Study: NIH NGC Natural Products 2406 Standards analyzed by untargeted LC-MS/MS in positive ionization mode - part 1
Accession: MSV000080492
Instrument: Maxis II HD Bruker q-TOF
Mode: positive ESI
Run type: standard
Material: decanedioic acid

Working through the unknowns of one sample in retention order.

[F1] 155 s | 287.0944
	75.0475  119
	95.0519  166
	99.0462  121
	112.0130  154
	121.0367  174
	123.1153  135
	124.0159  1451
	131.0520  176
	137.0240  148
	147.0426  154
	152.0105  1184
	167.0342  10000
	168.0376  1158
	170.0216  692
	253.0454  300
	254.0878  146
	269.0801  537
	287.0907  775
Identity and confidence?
Tentatively Sakuranetin, COc1cc(O)c2c(c1)OC(c1ccc(O)cc1)CC2=O or a related isomer (C16H14O5, [M+H]+).
Fragment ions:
167.0342 C8H7O4+
269.0801 C16H13O4+ (H2O lost)
287.0907 C16H15O5+ precursor
Structure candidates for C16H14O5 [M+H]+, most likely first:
Helichrysetin, COc1cc(O)cc(O)c1C(=O)C=Cc1ccc(O)cc1, p=0.29
Sakuranetin, COc1cc(O)c2c(c1)OC(c1ccc(O)cc1)CC2=O, p=0.05
other, p=0.66

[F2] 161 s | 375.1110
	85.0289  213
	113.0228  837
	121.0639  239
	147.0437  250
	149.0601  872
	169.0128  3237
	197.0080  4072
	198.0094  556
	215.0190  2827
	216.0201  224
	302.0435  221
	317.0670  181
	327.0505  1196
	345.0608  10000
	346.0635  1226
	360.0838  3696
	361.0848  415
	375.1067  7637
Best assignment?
Tentatively skullcapflavone II, COc1cccc(O)c1-c1cc(=O)c2c(O)c(OC)c(OC)c(OC)c2o1 or a related isomer (C19H18O8, [M+H]+).
Fragment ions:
113.0228 C5H5O3+
149.0601 C9H9O2+
169.0128 C7H5O5+
197.0080 C8H5O6+
215.0190 C8H7O7+
327.0505 C17H11O7+ (C2H8O lost)
345.0608 C17H13O8+ (C2H6 lost)
375.1067 C19H19O8+ precursor

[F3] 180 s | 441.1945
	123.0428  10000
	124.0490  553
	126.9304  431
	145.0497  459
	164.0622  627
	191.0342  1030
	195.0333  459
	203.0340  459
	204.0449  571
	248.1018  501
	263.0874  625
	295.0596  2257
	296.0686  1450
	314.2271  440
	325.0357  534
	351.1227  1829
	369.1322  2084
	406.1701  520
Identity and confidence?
Tentative composition C25H29O7+. A better scan would help confirm this.
Fragment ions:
123.0428 C7H7O2+
145.0497 C6H9O4+
191.0342 C10H7O4+
203.0340 C11H7O4+
295.0596 C17H11O5+
351.1227 C21H19O5+ (C4H10O2 lost)
369.1322 C21H21O6+ (C4H8O lost)

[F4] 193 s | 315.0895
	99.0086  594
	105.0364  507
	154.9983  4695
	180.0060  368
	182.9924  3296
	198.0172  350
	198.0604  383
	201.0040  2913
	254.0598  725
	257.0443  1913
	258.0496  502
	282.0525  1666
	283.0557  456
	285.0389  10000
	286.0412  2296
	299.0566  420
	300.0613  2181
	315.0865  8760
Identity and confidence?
Ion C17H15O6+, likely [M+H]+ of C17H14O6; structure open.
Fragment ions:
99.0086 C4H3O3+
257.0443 C14H9O5+ (C3H6O lost)
285.0389 C15H9O6+ (C2H6 lost)
299.0566 C16H11O6+ (CH4 lost)
315.0865 C17H15O6+ precursor

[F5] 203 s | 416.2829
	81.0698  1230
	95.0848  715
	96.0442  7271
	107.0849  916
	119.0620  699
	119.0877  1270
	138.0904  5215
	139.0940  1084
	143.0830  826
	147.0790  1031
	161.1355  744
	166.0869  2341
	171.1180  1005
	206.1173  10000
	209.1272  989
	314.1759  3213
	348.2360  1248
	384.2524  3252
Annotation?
Tentative composition C25H38NO4+.
Fragment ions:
81.0698 C6H9+
95.0848 C7H11+
96.0442 C5H6NO+
107.0849 C8H11+
138.0904 C8H12NO+
147.0790 C10H11O+
166.0869 C9H12NO2+
171.1180 C13H15+
206.1173 C12H16NO2+
314.1759 C19H24NO3+
348.2360 C24H30NO+ (CH8O3 lost)
384.2524 C24H34NO3+ (CH4O lost)
Structure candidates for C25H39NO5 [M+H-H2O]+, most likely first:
Flavichalasine F, COC1CC(=O)C23C(=O)NC(CC(C)C)C2C(C)C(C)=CC3C=C(C)CCC(O)C1O, p=0.30
other, p=0.70

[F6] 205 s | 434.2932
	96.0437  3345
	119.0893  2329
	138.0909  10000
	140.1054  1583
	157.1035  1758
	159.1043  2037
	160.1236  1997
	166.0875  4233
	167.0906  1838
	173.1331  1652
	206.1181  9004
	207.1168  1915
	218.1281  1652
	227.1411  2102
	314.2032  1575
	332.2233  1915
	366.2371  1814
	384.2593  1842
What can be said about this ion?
Tentatively Flavichalasine F, COC1CC(=O)C23C(=O)NC(CC(C)C)C2C(C)C(C)=CC3C=C(C)CCC(O)C1O (C25H39NO5, [M+H]+).
Fragment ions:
96.0437 C5H6NO+
138.0909 C8H12NO+
140.1054 C8H14NO+
166.0875 C9H12NO2+
173.1331 C13H17+
206.1181 C12H16NO2+
207.1168 C16H15+
227.1411 C16H19O+
332.2233 C20H30NO3+
Structure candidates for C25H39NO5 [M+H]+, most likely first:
Flavichalasine F, COC1CC(=O)C23C(=O)NC(CC(C)C)C2C(C)C(C)=CC3C=C(C)CCC(O)C1O, p=0.52
aspochalasin K, COC1C(O)CCC(C)=CC2C=C(C)C(C)C3C(CC(C)C)NC(=O)C23C(=O)CC1O, p=0.11
19-hydroxyl-19,20-dihydrophomacin C, CC1=CC2C=C(C)C(C)C3C(CC(C)C)NC(=O)C23C(=O)CC(O)C(O)CC(CO)C1, p=0.04
other, p=0.33

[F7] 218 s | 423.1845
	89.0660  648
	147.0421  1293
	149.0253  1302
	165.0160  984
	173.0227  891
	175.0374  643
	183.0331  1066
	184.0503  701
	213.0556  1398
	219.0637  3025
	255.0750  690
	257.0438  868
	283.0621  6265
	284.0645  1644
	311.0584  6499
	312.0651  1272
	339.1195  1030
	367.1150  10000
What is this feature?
Tentative composition C25H27O6+.
Fragment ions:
149.0253 C8H5O3+
175.0374 C10H7O3+
213.0556 C13H9O3+
219.0637 C12H11O4+
257.0438 C14H9O5+
283.0621 C16H11O5+
311.0584 C17H11O6+
339.1195 C20H19O5+ (C5H8O lost)
367.1150 C21H19O6+ (C4H8 lost)
Structure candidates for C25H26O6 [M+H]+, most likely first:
Cudraflavone C, CC(C)=CCc1c(O)cc2oc(-c3ccc(O)cc3O)c(CC=C(C)C)c(=O)c2c1O, p=0.09
Mulberrin, CC(C)=CCc1c(-c2ccc(O)cc2O)oc2c(CC=C(C)C)c(O)cc(O)c2c1=O, p=0.03
other, p=0.88

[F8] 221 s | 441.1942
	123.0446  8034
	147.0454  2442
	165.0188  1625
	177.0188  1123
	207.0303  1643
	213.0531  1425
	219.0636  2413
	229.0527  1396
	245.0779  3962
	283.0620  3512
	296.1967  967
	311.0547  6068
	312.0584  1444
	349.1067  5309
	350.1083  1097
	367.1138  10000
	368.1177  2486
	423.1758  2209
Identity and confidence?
Tentative composition C25H29O7+.
Fragment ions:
123.0446 C7H7O2+
147.0454 C9H7O2+
165.0188 C8H5O4+
177.0188 C9H5O4+
207.0303 C10H7O5+
213.0531 C13H9O3+
219.0636 C12H11O4+
283.0620 C16H11O5+
311.0547 C17H11O6+
367.1138 C21H19O6+ (C4H10O lost)
423.1758 C25H27O6+ (H2O lost)

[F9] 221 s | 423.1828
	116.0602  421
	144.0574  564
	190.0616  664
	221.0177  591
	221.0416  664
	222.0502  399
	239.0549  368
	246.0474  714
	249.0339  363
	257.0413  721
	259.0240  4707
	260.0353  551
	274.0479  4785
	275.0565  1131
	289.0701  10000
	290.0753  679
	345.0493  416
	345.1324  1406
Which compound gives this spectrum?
Tentative composition C25H27O6+. A better scan would help confirm this.
Fragment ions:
259.0240 C13H7O6+
275.0565 C14H11O6+
289.0701 C15H13O6+
345.1324 C19H21O6+ (C6H6 lost)

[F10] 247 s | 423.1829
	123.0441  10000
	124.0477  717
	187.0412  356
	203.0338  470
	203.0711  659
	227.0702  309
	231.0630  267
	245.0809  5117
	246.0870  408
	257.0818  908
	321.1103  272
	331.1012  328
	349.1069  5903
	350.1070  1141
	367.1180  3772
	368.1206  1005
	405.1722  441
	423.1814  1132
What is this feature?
Tentative composition C25H27O6+.
Fragment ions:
123.0441 C7H7O2+
203.0338 C11H7O4+
203.0711 C12H11O3+
245.0809 C14H13O4+
257.0818 C15H13O4+
349.1069 C21H17O5+ (C4H10O lost)
367.1180 C21H19O6+ (C4H8 lost)
405.1722 C25H25O5+ (H2O lost)
423.1814 C25H27O6+ precursor
Structure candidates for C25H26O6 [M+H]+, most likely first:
CC(C)=CCc1c2c(c(O)c3c1OCC(c1ccc(O)cc1O)C3=O)C=CC(C)(C)O2, p=0.14
other, p=0.86

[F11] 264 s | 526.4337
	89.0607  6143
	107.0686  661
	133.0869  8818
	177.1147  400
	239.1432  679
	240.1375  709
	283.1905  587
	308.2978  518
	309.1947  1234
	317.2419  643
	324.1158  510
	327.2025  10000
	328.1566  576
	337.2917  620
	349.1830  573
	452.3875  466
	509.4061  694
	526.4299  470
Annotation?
Ion C27H60NO8+, likely [M+NH4]+ of C27H56O8; structure open. Likely class: Organooxygen compounds.
Fragment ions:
107.0686 C4H11O3+
283.1905 C16H27O4+
327.2025 C14H31O8+
509.4061 C27H57O8+ (NH3 lost)
526.4299 C27H60NO8+ precursor

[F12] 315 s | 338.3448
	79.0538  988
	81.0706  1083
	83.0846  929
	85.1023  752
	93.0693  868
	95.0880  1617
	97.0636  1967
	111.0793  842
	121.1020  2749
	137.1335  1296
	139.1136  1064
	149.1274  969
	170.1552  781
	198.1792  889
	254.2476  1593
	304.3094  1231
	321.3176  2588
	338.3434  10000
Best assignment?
A weak lead: FA 22:1 amide, C22H43NO, [M+H]+.
Fragment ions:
79.0538 C6H7+
81.0706 C6H9+
83.0846 C6H11+
85.1023 C6H13+
93.0693 C7H9+
97.0636 C6H9O+
111.0793 C7H11O+
121.1020 C9H13+
137.1335 C10H17+
139.1136 C9H15O+
170.1552 C10H20NO+
254.2476 C16H32NO+ (C6H12 lost)
321.3176 C22H41O+ (NH3 lost)
338.3434 C22H44NO+ precursor

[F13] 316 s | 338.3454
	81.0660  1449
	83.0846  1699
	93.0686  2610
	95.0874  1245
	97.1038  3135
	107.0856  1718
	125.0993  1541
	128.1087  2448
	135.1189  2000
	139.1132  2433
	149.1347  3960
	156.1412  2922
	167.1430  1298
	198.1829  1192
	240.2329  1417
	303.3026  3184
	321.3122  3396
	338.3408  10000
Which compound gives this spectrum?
Tentative composition C22H44NO+. A better scan would help confirm this.

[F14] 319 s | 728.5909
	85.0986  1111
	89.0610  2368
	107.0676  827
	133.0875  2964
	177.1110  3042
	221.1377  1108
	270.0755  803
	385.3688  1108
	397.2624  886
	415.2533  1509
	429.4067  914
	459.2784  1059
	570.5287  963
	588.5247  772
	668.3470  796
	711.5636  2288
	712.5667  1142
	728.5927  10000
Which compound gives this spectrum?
Tentative composition C38H82NO11+.
Fragment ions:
385.3688 C24H49O3+
415.2533 C18H39O10+
459.2784 C20H43O11+
711.5636 C38H79O11+ (NH3 lost)
728.5927 C38H82NO11+ precursor

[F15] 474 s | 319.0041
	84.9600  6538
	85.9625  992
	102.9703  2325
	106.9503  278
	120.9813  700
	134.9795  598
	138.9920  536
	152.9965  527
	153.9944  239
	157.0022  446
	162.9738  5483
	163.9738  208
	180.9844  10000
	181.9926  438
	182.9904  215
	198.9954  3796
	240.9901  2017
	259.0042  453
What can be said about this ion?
Likely inorganic or metal-containing ion.

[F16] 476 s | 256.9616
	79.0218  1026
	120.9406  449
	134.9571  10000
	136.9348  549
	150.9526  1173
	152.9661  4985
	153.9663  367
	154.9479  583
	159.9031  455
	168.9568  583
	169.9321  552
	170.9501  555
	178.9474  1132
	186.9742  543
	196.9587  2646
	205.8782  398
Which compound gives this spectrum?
Likely inorganic or metal-containing ion.
